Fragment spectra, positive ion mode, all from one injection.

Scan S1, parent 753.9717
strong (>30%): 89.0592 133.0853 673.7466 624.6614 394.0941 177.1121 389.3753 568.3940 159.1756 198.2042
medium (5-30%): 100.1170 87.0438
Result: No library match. No formula scored well. The spectrum may be mixed. tR 446 s. Collision energy 35.

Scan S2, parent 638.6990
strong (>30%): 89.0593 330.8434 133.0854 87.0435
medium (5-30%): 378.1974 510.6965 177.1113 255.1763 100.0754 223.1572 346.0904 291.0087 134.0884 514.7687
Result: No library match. No formula scored well. The spectrum may be mixed. tR 428 s. Collision energy 35.

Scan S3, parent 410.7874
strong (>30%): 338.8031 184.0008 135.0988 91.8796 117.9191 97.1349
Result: Likely inorganic or metal-containing ion. This scan alone may not settle the call. tR 424 s. Collision energy 35.

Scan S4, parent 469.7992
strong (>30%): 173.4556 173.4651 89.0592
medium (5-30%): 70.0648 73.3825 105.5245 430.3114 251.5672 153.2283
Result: Likely inorganic or metal-containing ion. This scan alone may not settle the call. tR 439 s. Collision energy 35.

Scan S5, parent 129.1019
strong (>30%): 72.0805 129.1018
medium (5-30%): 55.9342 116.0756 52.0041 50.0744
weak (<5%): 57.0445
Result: Likely formula C6H12N2O ([M+H]+, ion C6H13N2O+). tR 445 s. Collision energy 35.
Fragment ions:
- 57.0445 C2H5N2+ loss of C4H8O
- 72.0805 C4H10N+ loss of C2H3NO
- 129.1018 C6H13N2O+ precursor

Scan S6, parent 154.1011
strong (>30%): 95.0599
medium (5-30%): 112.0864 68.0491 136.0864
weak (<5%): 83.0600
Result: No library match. No formula scored well. The spectrum may be mixed. tR 445 s. Collision energy 35.

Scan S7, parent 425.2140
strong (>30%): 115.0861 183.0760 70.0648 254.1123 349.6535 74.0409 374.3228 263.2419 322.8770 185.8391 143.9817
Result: Likely formula C18H28N6O6 ([M+H]+, ion C18H29N6O6+). This scan alone may not settle the call. tR 435 s. Collision energy 35.
Fragment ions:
- 70.0648 C4H8N+
- 115.0861 C5H11N2O+
- 183.0760 C8H11N2O3+
- 254.1123 C11H16N3O4+

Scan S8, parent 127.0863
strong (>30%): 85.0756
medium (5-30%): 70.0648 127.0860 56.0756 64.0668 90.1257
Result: Likely formula C6H10N2O ([M+H]+, ion C6H11N2O+). The spectrum may be mixed. tR 431 s. Collision energy 35.
Fragment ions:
- 70.0648 C4H8N+ loss of C2H3NO
- 85.0756 C4H9N2+ loss of C2H2O
- 127.0860 C6H11N2O+ precursor

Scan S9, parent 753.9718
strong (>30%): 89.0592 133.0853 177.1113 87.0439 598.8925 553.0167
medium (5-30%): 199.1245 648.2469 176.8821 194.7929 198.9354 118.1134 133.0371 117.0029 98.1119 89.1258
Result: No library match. No formula scored well. The spectrum may be mixed. tR 423 s. Collision energy 35.

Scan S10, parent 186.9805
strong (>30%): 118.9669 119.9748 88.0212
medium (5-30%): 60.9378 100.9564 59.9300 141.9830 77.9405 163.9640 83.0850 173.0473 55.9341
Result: Likely inorganic or metal-containing ion. tR 444 s. Collision energy 35.

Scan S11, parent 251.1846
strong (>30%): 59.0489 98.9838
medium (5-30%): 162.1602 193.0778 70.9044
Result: Ion formula probably C12H27O5+. This scan alone may not settle the call. tR 443 s. Collision energy 35.

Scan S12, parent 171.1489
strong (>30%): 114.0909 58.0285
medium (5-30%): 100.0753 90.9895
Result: Likely formula C9H18N2O ([M+H]+, ion C9H19N2O+). tR 433 s. Collision energy 35.
Fragment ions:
- 58.0285 C2H4NO+
- 100.0753 C5H10NO+ loss of C4H9N
- 114.0909 C6H12NO+ loss of C3H7N

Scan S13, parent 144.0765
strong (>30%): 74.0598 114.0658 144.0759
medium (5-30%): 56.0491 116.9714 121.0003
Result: Likely formula C5H9N3O2 ([M+H]+, ion C5H10N3O2+). The spectrum may be mixed. tR 425 s. Collision energy 35.
Fragment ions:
- 56.0491 C3H6N+ loss of C2H4N2O2
- 74.0598 C3H8NO+ loss of C2H2N2O
- 114.0658 C4H8N3O+ loss of CH2O
- 144.0759 C5H10N3O2+ precursor

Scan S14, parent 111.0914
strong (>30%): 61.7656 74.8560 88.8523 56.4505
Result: The ion is C6H11N2+. Possibly formed in the source. Much of the strong signal is not assigned to this ion. tR 428 s. Collision energy 35.

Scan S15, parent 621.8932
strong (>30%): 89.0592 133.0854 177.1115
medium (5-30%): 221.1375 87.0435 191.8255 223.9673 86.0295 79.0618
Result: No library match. No formula scored well. The spectrum may be mixed. tR 426 s. Collision energy 35.

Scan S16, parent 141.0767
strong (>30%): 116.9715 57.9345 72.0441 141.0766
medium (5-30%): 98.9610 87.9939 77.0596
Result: Ion formula probably C5H9N4O+. This scan alone may not settle the call. Much of the strong signal is not assigned to this ion. tR 444 s. Collision energy 35.

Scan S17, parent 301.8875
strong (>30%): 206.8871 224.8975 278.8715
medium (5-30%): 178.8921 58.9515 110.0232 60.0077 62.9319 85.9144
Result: Likely inorganic or metal-containing ion. tR 435 s. Collision energy 35.

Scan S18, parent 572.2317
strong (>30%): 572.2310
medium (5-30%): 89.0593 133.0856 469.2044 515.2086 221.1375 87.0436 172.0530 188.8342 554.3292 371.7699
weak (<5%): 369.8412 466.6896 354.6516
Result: Likely formula C25H35N5O9 ([M+Na]+, ion C25H35N5NaO9+). This scan alone may not settle the call. The spectrum may be mixed. tR 441 s. Collision energy 35.
Fragment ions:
- 87.0436 C4H7O2+
- 89.0593 C4H9O2+
- 133.0856 C6H13O3+
- 221.1375 C10H21O5+
- 515.2086 C23H32N4NaO8+ loss of C2H3NO
- 572.2310 C25H35N5NaO9+ precursor

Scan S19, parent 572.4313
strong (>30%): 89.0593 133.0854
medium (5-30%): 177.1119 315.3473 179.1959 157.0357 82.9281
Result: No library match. No formula scored well. The spectrum may be mixed. tR 444 s. Collision energy 35.

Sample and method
Organism or sample type: Homo sapiens
Mass spectrometer: Obitrap ID-X Tribrid
This injection: decomposition stage: Fresh; clinical group: deceased body donor; time: 2-10 days (fresh, pre-placement); material: tibial bone; method: HILIC, positive ESI, metabolomics
Study: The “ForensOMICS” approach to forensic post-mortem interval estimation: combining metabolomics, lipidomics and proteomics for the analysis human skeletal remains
